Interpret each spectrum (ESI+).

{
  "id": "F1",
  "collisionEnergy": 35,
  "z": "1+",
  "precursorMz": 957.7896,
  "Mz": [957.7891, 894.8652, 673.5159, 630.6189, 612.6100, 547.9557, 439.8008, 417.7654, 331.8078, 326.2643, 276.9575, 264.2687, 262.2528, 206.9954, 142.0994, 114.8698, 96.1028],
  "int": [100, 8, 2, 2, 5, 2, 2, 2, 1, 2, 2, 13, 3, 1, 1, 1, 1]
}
Composition C61H106NaO6+; not identified further. Another ion of the same compound would help confirm this. Eluted at 765 s.

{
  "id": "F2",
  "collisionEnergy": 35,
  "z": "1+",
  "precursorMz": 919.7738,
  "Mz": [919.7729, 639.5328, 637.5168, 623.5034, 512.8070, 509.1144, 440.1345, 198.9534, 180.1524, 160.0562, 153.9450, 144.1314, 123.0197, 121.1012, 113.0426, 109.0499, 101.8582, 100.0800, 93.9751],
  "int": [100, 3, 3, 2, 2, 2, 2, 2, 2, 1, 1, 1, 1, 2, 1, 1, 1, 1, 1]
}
Ion formula probably C58H104NaO6+. A better scan would help confirm this. Eluted at 765 s.

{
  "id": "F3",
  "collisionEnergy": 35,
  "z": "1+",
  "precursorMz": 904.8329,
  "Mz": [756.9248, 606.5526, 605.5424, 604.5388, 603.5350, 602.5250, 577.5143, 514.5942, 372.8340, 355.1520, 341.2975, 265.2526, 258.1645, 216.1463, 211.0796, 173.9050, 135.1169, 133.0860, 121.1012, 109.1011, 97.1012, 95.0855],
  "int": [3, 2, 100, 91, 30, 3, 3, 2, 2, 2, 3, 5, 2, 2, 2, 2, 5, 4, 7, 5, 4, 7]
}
Composition C57H110NO6+; not identified further. A better scan would help confirm this. Eluted at 768 s.

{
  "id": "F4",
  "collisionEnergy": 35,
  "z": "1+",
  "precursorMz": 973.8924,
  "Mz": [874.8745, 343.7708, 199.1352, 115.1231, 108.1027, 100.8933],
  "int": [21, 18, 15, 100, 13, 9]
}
Ion formula probably C61H117N2O6+. Another ion of the same compound would help confirm this. (p = 0.71). Eluted at 771 s.
Peak formulas, by exact mass: 115.1231: C6H15N2+; 199.1352: C14H17N+•

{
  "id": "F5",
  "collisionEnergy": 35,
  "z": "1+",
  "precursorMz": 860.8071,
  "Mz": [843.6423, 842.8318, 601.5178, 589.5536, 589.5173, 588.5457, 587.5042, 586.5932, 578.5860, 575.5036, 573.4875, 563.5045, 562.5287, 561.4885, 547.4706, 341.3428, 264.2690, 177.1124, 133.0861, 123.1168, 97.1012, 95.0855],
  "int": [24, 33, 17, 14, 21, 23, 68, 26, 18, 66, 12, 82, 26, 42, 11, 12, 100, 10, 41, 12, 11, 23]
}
Ion formula probably C55H106NO5+. Another ion of the same compound would help confirm this. (p = 0.58). Eluted at 764 s.
Peak formulas, by exact mass: 95.0855: C7H11+; 97.1012: C7H13+; 123.1168: C9H15+; 264.2690: C18H34N+; 341.3428: C22H45O2+; 547.4706: C35H63O4+; 561.4885: C36H65O4+; 563.5045: C36H67O4+; 575.5036: C37H67O4+; 578.5860: C38H76NO2+; 586.5932: C40H76NO+; 588.5457: C39H72O3+•; 589.5173: C38H69O4+; 589.5536: C39H73O3+

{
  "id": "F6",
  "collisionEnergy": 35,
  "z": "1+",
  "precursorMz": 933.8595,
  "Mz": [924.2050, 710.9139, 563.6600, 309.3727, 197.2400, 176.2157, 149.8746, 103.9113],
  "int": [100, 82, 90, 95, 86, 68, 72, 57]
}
Composition C58H113N2O6+; not identified further. Another ion of the same compound would help confirm this. Eluted at 769 s.

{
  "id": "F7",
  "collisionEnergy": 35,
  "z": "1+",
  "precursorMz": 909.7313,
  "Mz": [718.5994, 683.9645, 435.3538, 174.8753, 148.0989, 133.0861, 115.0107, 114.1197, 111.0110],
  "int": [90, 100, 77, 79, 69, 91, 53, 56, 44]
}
Composition C56H102KO6+; not identified further. Another ion of the same compound would help confirm this. Much of the strong signal is not assigned to this ion. Eluted at 765 s.

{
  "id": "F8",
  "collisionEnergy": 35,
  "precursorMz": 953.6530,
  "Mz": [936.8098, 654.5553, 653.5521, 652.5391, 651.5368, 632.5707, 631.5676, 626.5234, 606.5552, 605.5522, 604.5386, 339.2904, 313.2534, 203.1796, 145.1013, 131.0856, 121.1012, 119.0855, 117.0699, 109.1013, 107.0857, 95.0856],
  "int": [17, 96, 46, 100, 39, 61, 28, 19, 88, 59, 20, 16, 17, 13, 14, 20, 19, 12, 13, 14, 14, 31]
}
Probably PI 44:4, C53H95O13P, as [M+H-H2O]+. A better scan would help confirm this. (p = 0.71). Eluted at 767 s.
Peak formulas, by exact mass: 95.0856: C7H11+; 107.0857: C8H11+; 109.1013: C8H13+; 117.0699: C9H9+; 119.0855: C9H11+; 121.1012: C9H13+; 131.0856: C10H11+; 145.1013: C11H13+; 203.1796: C15H23+; 313.2534: C22H33O+; 339.2904: C21H39O3+; 605.5522: C39H73O4+; 631.5676: C41H75O4+; 651.5368: C43H71O4+; 653.5521: C43H73O4+

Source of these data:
Organism or sample type: Homo sapiens
Acquired on: Obitrap ID-X Tribrid
Run details: clinical group: deceased body donor; decomposition stage: Fresh; time: 2-10 days (fresh, pre-placement); method: reversed-phase C18, positive ESI, lipidomics; material: tibial bone
Title: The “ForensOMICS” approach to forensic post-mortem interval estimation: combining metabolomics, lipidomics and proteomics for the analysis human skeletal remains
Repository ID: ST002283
